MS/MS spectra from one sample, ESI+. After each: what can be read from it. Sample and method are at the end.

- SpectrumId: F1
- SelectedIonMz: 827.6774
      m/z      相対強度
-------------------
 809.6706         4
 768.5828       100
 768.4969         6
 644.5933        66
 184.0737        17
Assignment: Best ion formula, uncertain: C48H92NO9+. The selected precursor is its M+1 isotope peak. Elutes at 453 s.

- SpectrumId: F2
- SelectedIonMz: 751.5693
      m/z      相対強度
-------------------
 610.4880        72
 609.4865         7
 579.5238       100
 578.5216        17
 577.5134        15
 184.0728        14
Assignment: Tentative formulas, best first: C41H81N2NaO6P+, score 0.15. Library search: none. Elutes at 343 s.

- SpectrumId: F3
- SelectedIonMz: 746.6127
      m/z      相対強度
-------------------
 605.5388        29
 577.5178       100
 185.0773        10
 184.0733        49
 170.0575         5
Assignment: Best ion formula, uncertain: C41H85N3O6P+. Elutes at 407 s.

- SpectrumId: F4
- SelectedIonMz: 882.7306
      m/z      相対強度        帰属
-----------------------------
 882.7273       100 C59H96NO4+ precursor
 865.6996         6
 795.6496         5 C54H85NO3+•
 681.6295         5 C50H81+
 197.0806        35 C10H13O4+
  88.1137        18
Assignment: Ion C59H96NO4+, likely [M+NH4]+ of C59H92O4; structure open. Confidence 0.83. Elutes at 572 s.
Possible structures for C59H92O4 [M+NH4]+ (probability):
  Ubiquinol, COc1c(O)c(C)c(CC=C(C)CCC=C(C)CCC=C(C)CCC=C(C)CCC=C(C)CCC=C(C)CCC=C(C)CCC=C(C)CCC=C(C)CCC=C(C)C)c(O)c1OC: 0.45
  COc1c(O)c(C)c2c(c1OC)OC(C)(CCC=C(C)CCC=C(C)CCC=C(C)CCC=C(C)CCC=C(C)CCC=C(C)CCC=C(C)CCC=C(C)CCC=C(C)C)CC2: 0.12
  none of these: 0.43

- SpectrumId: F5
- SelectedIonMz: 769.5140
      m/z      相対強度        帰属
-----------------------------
 630.1802         6
 628.5345       100
 627.5317        38
 342.3084        16
 341.3045        17 C21H41O3+
Assignment: Best ion formula, uncertain: C44H75NaO7P+. Another ion of the same compound would help confirm this. Confidence 0.66. Elutes at 419 s.

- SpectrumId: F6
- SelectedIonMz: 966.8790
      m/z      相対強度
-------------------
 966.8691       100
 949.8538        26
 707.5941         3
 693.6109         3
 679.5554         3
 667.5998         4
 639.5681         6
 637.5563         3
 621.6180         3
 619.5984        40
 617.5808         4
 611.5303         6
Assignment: Losses from the precursor: NH3 to 949.8538. No confident formula. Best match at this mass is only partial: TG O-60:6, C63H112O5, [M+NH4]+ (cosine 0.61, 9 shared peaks). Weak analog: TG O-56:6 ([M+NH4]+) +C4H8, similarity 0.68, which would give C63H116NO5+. Elutes at 668 s.

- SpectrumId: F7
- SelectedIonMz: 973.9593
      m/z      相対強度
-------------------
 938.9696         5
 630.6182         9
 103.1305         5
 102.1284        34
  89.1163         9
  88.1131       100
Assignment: Low-mass fragments fit 102.1284 C6H16N+, 88.1131 C5H14N+. No confident formula. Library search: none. Elutes at 630 s.

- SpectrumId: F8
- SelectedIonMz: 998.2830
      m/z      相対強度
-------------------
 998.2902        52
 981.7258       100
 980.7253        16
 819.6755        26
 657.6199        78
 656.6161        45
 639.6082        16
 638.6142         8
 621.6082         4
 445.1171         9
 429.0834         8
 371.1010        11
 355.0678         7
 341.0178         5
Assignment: Reads as siloxane background ion. A better scan would help confirm this. Confidence 0.93. Elutes at 434 s.

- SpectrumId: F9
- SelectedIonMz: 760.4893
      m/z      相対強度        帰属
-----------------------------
 702.5592        18
 619.4686        63
 575.5018       100 C37H67O4+ (C6H4NO4P lost)
 184.0731        19 C5H15NO4P+
Assignment: Best ion formula, uncertain: C43H71NO8P+. Confidence 0.75. Elutes at 307 s.

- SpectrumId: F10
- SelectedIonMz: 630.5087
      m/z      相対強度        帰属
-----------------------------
 630.5068        85 C39H68NO5+ precursor
 613.4880        30
 595.4689        61 C39H63O4+ (H2O + NH3 lost)
 567.4379         5 C37H59O4+ (C2H9NO lost)
 385.2653        30
 311.2397        30
 293.2402         6
 293.2251         6 C22H29+
 285.2422       100 C17H33O3+
 284.3488         5
 251.1770         6
 213.1217         4
 201.1723        11
 199.1575         4
Assignment: Best ion formula, uncertain: C39H68NO5+. A better scan would help confirm this. Confidence 0.57. Elutes at 411 s.

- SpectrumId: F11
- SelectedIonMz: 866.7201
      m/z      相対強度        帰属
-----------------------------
 866.7182       100 C55H96NO6+ precursor
 849.6928         6 C55H93O6+ (NH3 lost)
 808.6575        59 C52H88O6+•
 621.4875         5 C41H65O4+
 601.5182         3 C39H69O4+
 595.4717         4 C39H63O4+
 569.4544         3 C37H61O4+
 547.4694         8 C35H63O4+
 521.4556        19 C33H61O4+
Assignment: Ion C55H96NO6+, likely [M+NH4]+ of C55H92O6; structure open. Class: Glycerolipids. A better scan would help confirm this. Confidence 0.84. Elutes at 583 s.

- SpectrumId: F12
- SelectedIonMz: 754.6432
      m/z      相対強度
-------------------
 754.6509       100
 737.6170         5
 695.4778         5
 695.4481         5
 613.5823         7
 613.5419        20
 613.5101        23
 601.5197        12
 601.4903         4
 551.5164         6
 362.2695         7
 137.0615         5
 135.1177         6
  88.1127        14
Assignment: Best ion formula, uncertain: C52H84NO2+. A better scan would help confirm this. Elutes at 551 s.

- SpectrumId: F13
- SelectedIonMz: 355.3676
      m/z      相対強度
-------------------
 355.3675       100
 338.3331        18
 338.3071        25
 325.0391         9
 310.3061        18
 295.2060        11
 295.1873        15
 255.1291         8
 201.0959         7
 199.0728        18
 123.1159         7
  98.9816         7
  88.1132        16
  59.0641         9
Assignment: No confident formula. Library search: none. Elutes at 213 s.

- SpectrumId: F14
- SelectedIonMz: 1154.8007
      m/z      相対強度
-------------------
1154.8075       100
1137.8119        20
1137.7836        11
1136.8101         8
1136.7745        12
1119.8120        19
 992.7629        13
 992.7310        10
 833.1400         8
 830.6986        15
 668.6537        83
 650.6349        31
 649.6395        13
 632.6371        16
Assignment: Best ion formula, uncertain: C60H114NO19+. The selected precursor is its M+2 isotope peak. Confidence 0.71. Elutes at 464 s.

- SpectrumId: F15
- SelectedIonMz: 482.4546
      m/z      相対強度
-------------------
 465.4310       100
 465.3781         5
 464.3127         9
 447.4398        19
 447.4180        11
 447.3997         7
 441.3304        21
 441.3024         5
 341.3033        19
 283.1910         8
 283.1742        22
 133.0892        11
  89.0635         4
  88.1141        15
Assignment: Losses from the precursor: NH3 to 465.4310, H2O + NH3 to 447.4180. Tentative formulas, best first: C30H60NO3+, score 0.76. Assuming C30H60NO3+: main product ions: 465.4310 C30H57O3+, 447.4180 C30H55O2+, 341.3033 C21H41O3+. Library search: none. Elutes at 251 s.

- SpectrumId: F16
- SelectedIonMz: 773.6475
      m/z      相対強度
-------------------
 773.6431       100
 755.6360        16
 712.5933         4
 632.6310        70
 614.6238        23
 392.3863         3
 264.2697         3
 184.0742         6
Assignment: Losses from the precursor: H2O to 755.6360, C2H8NO4P to 632.6310. No confident formula. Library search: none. Elutes at 499 s.

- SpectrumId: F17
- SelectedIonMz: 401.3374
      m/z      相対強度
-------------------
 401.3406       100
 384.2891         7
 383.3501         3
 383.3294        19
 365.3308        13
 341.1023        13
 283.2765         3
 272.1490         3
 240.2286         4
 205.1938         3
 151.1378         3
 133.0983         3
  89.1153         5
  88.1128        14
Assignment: Best ion formula, uncertain: C27H45O2+. This spectrum alone may not be enough to confirm it. Elutes at 251 s.

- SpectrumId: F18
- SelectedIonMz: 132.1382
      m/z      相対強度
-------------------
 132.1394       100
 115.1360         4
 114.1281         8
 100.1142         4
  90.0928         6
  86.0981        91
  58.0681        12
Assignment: The ion is C7H18NO+. A better scan would help confirm this. Some main peaks are unassigned, so the spectrum may be mixed. Elutes at 588 s.

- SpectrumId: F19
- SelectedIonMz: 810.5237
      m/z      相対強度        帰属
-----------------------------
 810.5331       100 C44H77NO10P+ precursor
 793.4952         8
 775.4846         3
 725.5628         1
 669.5394         2 C43H74O3P+ (CH3NO7 lost)
 627.4608         1
 625.5179         5
 385.2727         3
 361.2740         2 C23H37O3+
 359.2568        13 C23H35O3+
 337.2744        18 C21H37O3+
 335.2585         2 C21H35O3+
 311.2579         4 C19H35O3+
 184.0723        10 C5H15NO4P+
Assignment: Best ion formula, uncertain: C44H77NO10P+. Confidence 0.81. Elutes at 252 s.

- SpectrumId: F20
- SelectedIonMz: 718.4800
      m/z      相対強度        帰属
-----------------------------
 718.4808       100 C41H69NO7P+ precursor
 700.4618         3
 603.5225         5 C38H69NO4+•
 577.4940         7 C40H65O2+ (CH4NO5P lost)
 577.4626         9 C39H61O3+ (C2H8NO4P lost)
 575.4993        31
 556.5294         7
 538.5098         2
 508.2605         2
 385.2733        25
 334.2158        28
 249.2224         9 C17H29O+
 185.0763         5
 184.0734        40 C5H15NO4P+
Assignment: Best ion formula, uncertain: C41H69NO7P+. Confidence 0.58. Elutes at 337 s.

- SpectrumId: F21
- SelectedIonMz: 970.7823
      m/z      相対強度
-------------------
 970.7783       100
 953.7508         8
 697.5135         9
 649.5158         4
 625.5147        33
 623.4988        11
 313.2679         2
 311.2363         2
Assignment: The ion is C63H104NO6+. A better scan would help confirm this. Elutes at 602 s.

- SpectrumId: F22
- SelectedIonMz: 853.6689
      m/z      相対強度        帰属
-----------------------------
 853.6707       100 C47H95N2NaO7P+ precursor
 850.9602         1
 795.6103         3
 794.6025        17 C44H86NNaO7P+ (C3H9N lost)
 794.5074         1
 793.5011         1
 766.5746         1 C42H82NNaO7P+ (C5H13N lost)
 670.6077        13
 184.0724         1
Assignment: Best ion formula, uncertain: C47H95N2NaO7P+. A better scan would help confirm this. Confidence 0.69. Elutes at 454 s.

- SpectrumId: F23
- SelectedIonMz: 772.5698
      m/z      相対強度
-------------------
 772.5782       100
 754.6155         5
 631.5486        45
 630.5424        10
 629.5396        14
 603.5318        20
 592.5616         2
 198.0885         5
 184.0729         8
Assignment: Best ion formula, uncertain: C43H81NO8P+. The selected precursor is its M+2 isotope peak. Elutes at 423 s.

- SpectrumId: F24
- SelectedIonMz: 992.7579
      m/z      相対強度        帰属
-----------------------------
 992.7549        98 C54H106NO14+ precursor
 975.7299         6
 974.7255        99 C54H102O14+•
 957.7335        10
 830.6801         6
 813.6996         8 C52H93O6+ (C2H13NO8 lost)
 812.6815        30 C51H90NO6+ (C3H16O8 lost)
 668.6566       100 C42H86NO4+
 650.6696        10
 650.6376        42
 649.6393         9
 632.6355        12 C42H82NO2+
 632.6171        16
 631.6133         6
Assignment: Best ion formula, uncertain: C54H106NO14+. Another ion of the same compound would help confirm this. Confidence 0.53. Elutes at 475 s.

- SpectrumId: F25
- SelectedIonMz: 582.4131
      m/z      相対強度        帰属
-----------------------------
 582.4127       100 C36H56NO5+ precursor
 565.5012         9
 565.4324         6
 565.3858        56 C36H53O5+ (NH3 lost)
 547.3745        39 C36H51O4+ (H2O + NH3 lost)
 547.3536         7
 520.3151         8
 515.1927         8
 361.3242        10
 302.2266         6
 275.1698        10
 237.1114         7 C13H17O4+
 197.0826        73 C13H11NO+•
 159.1186         8
Assignment: Best ion formula, uncertain: C36H56NO5+. Confidence 0.77. Elutes at 269 s.

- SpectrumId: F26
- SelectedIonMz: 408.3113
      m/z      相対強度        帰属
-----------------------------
 391.2834        53 C24H39O4+ (NH3 lost)
 279.1588        10 C16H23O4+ (C8H19N lost)
 167.0333        14 C8H7O4+
 149.0229       100 C8H5O3+
Assignment: Ion C24H42NO4+, likely [M+NH4]+ of C24H38O4; structure open. Confidence 0.87. Elutes at 258 s.
Possible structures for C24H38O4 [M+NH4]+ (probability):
  Bis(2-ethylhexyl) terephthalate, CCCCC(CC)COC(=O)c1ccc(C(=O)OCC(CC)CCCC)cc1: 0.30
  bis(2-ethylhexyl) benzene-1,3-dicarboxylate, CCCCC(CC)COC(=O)c1cccc(C(=O)OCC(CC)CCCC)c1: 0.09
  dioctyl benzene-1,4-dicarboxylate, CCCCCCCCOC(=O)c1ccc(C(=O)OCCCCCCCC)cc1: 0.06
  bis(6-methylheptyl) benzene-1,3-dicarboxylate, CC(C)CCCCCOC(=O)c1cccc(C(=O)OCCCCCC(C)C)c1: 0.04
  dioctyl benzene-1,3-dicarboxylate, CCCCCCCCOC(=O)c1cccc(C(=O)OCCCCCCCC)c1: 0.04
  none of these: 0.47

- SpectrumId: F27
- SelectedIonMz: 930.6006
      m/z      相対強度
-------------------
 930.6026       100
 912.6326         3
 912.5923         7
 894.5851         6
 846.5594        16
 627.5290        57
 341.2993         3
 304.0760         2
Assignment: Losses from the precursor: H2O to 912.5923, 2 H2O to 894.5851. No confident formula. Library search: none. Elutes at 393 s.

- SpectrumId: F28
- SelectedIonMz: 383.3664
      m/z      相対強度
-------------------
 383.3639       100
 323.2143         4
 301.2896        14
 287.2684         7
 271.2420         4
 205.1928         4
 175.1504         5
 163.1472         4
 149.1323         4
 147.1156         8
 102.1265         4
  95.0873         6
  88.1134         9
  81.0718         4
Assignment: Low-mass fragments fit 149.1323 C11H17+. No confident formula. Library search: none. Elutes at 667 s.

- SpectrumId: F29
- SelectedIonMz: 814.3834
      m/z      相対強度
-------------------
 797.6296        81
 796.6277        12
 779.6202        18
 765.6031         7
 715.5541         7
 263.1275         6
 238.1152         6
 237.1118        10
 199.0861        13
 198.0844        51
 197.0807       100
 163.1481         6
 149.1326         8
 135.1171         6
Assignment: Low-mass fragments fit 163.1481 C12H19+, 149.1326 C11H17+, 135.1171 C10H15+. No confident formula. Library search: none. Elutes at 566 s.

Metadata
Source: Mus musculus
Health: diabetic
Material: kidney
Genotype: db/db
Enos background: +/+
Study: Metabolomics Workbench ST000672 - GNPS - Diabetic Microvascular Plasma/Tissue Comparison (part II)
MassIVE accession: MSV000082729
